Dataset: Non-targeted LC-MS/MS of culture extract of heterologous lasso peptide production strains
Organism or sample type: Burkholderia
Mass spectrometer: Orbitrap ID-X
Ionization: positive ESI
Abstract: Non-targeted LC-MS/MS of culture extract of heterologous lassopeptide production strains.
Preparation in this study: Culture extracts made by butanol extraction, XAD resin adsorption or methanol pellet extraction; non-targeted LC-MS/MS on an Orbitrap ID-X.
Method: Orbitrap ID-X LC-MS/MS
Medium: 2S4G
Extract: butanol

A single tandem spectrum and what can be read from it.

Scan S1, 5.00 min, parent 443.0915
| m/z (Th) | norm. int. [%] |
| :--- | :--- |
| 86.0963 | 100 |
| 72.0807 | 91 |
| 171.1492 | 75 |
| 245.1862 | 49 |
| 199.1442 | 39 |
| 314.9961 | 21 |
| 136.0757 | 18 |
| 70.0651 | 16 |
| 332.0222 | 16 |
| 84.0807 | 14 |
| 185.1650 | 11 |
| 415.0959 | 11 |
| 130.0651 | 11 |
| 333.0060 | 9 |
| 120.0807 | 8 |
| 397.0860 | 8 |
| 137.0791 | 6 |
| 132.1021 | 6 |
Mass differences fit CO to 415.0959. Low-mass fragments fit 171.1492 C9H19N2O+, 136.0757 C8H10NO+, 132.1021 C6H14NO2+, 130.0651 C9H8N+, 120.0807 C8H10N+, 86.0963 C5H12N+, 84.0807 C5H10N+, 72.0807 C4H10N+, 70.0651 C4H8N+. Commonly read as 136.0757 (tyrosine immonium), 86.0963 (leucine or isoleucine immonium), 70.0651 (proline immonium), though other structures fit. No confident formula. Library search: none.
